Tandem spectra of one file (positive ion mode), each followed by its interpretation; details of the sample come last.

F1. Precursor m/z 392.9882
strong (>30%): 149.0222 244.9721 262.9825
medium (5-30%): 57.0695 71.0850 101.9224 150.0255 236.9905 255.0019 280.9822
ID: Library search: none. Formula: undetermined. Small ions: 71.0850 C5H11+, 57.0695 C4H9+. RT 476 s.

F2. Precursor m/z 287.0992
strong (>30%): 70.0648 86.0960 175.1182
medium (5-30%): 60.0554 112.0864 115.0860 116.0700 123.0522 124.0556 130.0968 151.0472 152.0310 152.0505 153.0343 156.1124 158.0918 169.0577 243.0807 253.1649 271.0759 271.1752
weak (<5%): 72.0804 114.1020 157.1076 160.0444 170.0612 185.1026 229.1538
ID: Ion formula C13H16N2NaO4+; adduct and structure open. A better scan would help confirm this. RT 476 s.

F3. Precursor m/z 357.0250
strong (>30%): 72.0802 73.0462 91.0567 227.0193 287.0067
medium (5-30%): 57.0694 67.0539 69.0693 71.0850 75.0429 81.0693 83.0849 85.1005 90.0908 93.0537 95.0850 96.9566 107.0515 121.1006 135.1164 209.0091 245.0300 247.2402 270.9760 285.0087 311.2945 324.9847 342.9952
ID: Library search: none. Formula: undetermined. Small ions: 135.1164 C10H15+, 121.1006 C9H13+, 95.0850 C7H11+, 93.0537 C3H9O3+, 90.0908 C4H12NO+, 85.1005 C6H13+, 83.0849 C6H11+, 81.0693 C6H9+, 72.0802 C4H10N+, 71.0850 C5H11+, 69.0693 C5H9+, 67.0539 C5H7+, 57.0694 C4H9+. RT 476 s.

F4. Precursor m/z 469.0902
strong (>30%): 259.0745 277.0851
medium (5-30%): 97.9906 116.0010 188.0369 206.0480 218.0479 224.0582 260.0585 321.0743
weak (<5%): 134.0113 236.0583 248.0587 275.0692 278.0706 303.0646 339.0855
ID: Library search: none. Formula: undetermined. RT 477 s.

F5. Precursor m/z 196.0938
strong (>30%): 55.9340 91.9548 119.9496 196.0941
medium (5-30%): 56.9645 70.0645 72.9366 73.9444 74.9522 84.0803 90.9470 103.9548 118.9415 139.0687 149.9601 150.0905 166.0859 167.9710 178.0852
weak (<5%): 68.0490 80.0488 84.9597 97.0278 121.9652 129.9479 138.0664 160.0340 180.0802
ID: Tentative composition C8H15NNaO3+. Another ion of the same compound would help confirm this. Much of the strong signal is not assigned to this ion. RT 484 s.

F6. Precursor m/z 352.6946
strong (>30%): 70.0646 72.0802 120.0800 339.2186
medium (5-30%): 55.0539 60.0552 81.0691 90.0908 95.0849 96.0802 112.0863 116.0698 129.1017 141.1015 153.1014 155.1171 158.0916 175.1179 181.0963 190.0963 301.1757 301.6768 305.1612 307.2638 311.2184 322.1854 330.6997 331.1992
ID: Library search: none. Formula: undetermined. Small ions: 141.1015 C7H13N2O+, 129.1017 C6H13N2O+, 120.0800 C8H10N+, 116.0698 C5H10NO2+, 112.0863 C5H10N3+, 96.0802 C6H10N+, 95.0849 C7H11+, 90.0908 C4H12NO+, 81.0691 C6H9+, 72.0802 C4H10N+, 70.0646 C4H8N+, 55.0539 C4H7+. Possible markers: 120.0800 (phenylalanine immonium), 70.0646 (proline immonium). RT 489 s.

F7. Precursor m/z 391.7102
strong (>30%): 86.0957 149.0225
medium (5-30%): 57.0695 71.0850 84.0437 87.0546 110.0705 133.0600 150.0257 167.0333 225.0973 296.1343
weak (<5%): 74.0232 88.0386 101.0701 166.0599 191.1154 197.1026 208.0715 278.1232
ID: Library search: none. Formula: undetermined. Small ions: 110.0705 C5H8N3+, 87.0546 C3H7N2O+, 86.0957 C5H12N+, 84.0437 C4H6NO+, 71.0850 C5H11+, 57.0695 C4H9+. Possible markers: 86.0957 (leucine or isoleucine immonium). RT 494 s.

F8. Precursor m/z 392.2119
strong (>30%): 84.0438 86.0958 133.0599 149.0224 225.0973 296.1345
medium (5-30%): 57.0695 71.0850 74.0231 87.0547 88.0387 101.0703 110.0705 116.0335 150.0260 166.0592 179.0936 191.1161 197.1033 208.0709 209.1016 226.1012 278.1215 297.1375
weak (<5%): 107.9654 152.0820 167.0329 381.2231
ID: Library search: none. Formula: undetermined. Small ions: 116.0335 C4H6NO3+, 110.0705 C5H8N3+, 101.0703 C4H9N2O+, 88.0387 C3H6NO2+, 87.0547 C3H7N2O+, 86.0958 C5H12N+, 84.0438 C4H6NO+, 74.0231 C2H4NO2+, 71.0850 C5H11+, 57.0695 C4H9+. Possible markers: 110.0705 (histidine immonium), 86.0958 (leucine or isoleucine immonium), 84.0438 (glutamate or glutamine fragment). RT 495 s.

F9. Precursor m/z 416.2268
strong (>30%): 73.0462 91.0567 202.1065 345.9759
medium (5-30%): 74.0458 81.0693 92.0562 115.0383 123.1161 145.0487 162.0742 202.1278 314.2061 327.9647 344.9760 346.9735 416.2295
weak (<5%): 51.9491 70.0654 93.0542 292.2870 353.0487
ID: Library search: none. Formula: undetermined. Small ions: 145.0487 C6H9O4+, 123.1161 C9H15+, 115.0383 C5H7O3+, 81.0693 C6H9+. RT 496 s.

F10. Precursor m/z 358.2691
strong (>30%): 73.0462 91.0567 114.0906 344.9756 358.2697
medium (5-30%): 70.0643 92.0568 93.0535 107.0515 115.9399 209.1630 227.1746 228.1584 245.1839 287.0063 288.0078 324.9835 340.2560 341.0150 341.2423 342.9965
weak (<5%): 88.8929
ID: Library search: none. Formula: undetermined. Small ions: 114.0906 C6H12NO+, 93.0535 C3H9O3+, 70.0643 C4H8N+. RT 496 s.

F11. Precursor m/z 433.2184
strong (>30%): 286.1500 [C11H20N5O4+] 433.2177 [C20H29N6O5+ (precursor)]
medium (5-30%): 57.0695 [C4H9+] 70.0646 [C4H8N+] 71.0852 [C5H11+] 73.0461 84.0438 [C4H6NO+] 85.1000 [C6H13+] 91.0567 98.9834 107.9660 112.0862 [C5H10N3+] 115.0862 [C5H11N2O+] 117.9096 120.0801 [C8H10N+] 166.0853 [C9H12NO2+] 181.0968 [C9H13N2O2+] 181.1289 [C5H17N4O3+] 190.0597 [C9H8N3O2+] 209.0913 [C10H13N2O3+] 240.1440 [C10H18N5O2+] 251.1132 268.1392 [C11H18N5O3+] 269.1252 344.9756 361.0265 400.9883
weak (<5%): 418.9943
ID: Tentative composition C20H29N6O5+. This spectrum alone may not be enough to confirm it. (p = 0.69). RT 496 s.

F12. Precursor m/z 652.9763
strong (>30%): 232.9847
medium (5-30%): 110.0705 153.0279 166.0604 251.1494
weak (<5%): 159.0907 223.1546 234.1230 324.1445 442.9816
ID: Likely inorganic or metal-containing ion. (p = 0.80). RT 509 s.

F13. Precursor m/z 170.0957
strong (>30%): 92.0487 [C6H6N+ (C6H6 lost)] 93.0565 [C6H7N+•] 170.0955 [C12H12N+ (precursor)]
medium (5-30%): 65.0381 [C5H5+] 70.0644 [C4H8N+] 96.0437 110.0590 124.0748 142.0854 152.0697 153.0694 [C12H9+ (NH3 lost)]
weak (<5%): 55.0539 56.0492 [C3H6N+] 56.9643 68.0490 [C4H6N+] 69.0330 79.0537 [C6H7+ (C6H5N lost)] 80.0489 [C5H6N+ (C7H6 lost)] 82.0645 [C5H8N+ (C7H4 lost)] 84.0802 86.0592 94.0644 [C6H8N+ (C6H4 lost)] 96.0799 98.0594 106.0643 [C7H8N+ (C5H4 lost)] 115.0531 126.0539 134.0592
ID: Ion formula C12H12N+; adduct and structure open. A better scan would help confirm this. (p = 0.98). RT 512 s.

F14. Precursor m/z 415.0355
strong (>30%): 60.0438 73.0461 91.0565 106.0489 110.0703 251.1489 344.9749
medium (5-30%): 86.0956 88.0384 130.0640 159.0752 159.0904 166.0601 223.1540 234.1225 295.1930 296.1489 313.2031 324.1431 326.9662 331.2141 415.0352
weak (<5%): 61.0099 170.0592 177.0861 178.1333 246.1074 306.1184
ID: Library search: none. Formula: undetermined. Small ions: 159.0904 C10H11N2+, 159.0752 C6H11N2O3+, 130.0640 C9H8N+, 110.0703 C5H8N3+, 106.0489 C3H8NO3+, 88.0384 C3H6NO2+, 86.0956 C5H12N+, 60.0438 C2H6NO+. Possible markers: 110.0703 (histidine immonium), 86.0956 (leucine or isoleucine immonium). RT 514 s.

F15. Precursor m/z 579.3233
strong (>30%): 110.0706 [C5H8N3+]
medium (5-30%): 86.0958 [C5H12N+] 111.0740 138.0655 [C6H8N3O+] 178.1332 [C10H16N3+] 223.1544 [C11H19N4O+] 224.1576 225.0974 [C9H13N4O3+] 226.1001 251.1495 [C12H19N4O2+] 252.1523 260.1133 [C12H14N5O2+] 261.1160 [C7H15N7O4+•] 278.1240 [C14H18N2O4+•] 279.1268 290.1601 [C14H20N5O2+] 291.1639 [C11H23N4O5+] 296.1345 [C14H20N2O5+•] 297.1373 309.1730 410.2212 439.2480 449.2319 466.2396 467.2420 552.3317 562.3153
weak (<5%): 179.0917 [C8H11N4O+]
ID: Likely formula C26H42N8O7 ([M+H]+, ion C26H43N8O7+). Class: Carboxylic acids and derivatives. A better scan would help confirm this. (p = 0.87). RT 518 s.

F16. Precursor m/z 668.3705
strong (>30%): 110.0705 [C5H8N3+] 296.1346 [C13H14N9+] 297.1372 [C21H17N2+]
medium (5-30%): 86.0957 [C5H12N+] 95.0596 [C5H7N2+] 111.0739 138.0657 [C6H8N3O+] 223.1546 [C11H19N4O+] 224.1575 225.0972 [C9H13N4O3+] 234.1345 248.1133 [C11H14N5O2+] 249.1161 251.1489 [C12H19N4O2+] 252.1526 260.1136 [C14H16N2O3+•] 261.1164 [C7H15N7O4+•] 278.1240 [C14H18N2O4+•] 279.1268 382.2264 409.2180 410.2218 [C15H32N5O8+] 467.2442 [C17H35N6O9+] 511.3035 580.3262
weak (<5%): 235.1367 466.2408 552.3354
ID: Likely formula C29H49N9O9 ([M+H]+, ion C29H50N9O9+). Class: Polypeptides. A better scan would help confirm this. (p = 0.89). RT 518 s.

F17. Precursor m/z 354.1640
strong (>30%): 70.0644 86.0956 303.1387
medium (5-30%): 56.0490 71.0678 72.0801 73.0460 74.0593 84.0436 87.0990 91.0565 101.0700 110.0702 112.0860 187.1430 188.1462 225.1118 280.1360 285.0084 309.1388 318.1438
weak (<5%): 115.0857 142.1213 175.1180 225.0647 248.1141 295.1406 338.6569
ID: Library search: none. Formula: undetermined. Small ions: 112.0860 C5H10N3+, 110.0702 C5H8N3+, 101.0700 C4H9N2O+, 86.0956 C5H12N+, 84.0436 C4H6NO+, 74.0593 C3H8NO+, 72.0801 C4H10N+, 70.0644 C4H8N+, 56.0490 C3H6N+. Possible markers: 86.0956 (leucine or isoleucine immonium), 70.0644 (proline immonium). RT 518 s.

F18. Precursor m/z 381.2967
strong (>30%): 110.0705
medium (5-30%): 70.0648 81.0697 [C6H9+] 83.0850 [C6H11+] 95.0599 95.0848 [C7H11+] 178.1328 199.1425 223.1542 234.1335 260.1132 278.1254 296.1332
weak (<5%): 57.0694 [C4H9+] 69.0693 [C5H9+] 85.0350 248.1131 311.0713 357.1140
ID: Probably MG 18:0, C21H42O4, as [M+Na]+. Another ion of the same compound would help confirm this. (p = 0.79). RT 518 s.

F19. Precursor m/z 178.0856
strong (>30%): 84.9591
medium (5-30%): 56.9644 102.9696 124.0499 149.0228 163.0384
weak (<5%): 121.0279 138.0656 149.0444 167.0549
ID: Ion formula C10H12NO2+; adduct and structure open. A better scan would help confirm this. Much of the strong signal is not assigned to this ion. RT 520 s.

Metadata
Species: Homo sapiens
MS platform: Orbitrap Fusion Lumos
Group: suite 3 material C
Extract: cold ethanol protein precipitation
Material: plasma (NIST RM 8231 suite)
Method: C18 HSS T3, positive mode
Dataset: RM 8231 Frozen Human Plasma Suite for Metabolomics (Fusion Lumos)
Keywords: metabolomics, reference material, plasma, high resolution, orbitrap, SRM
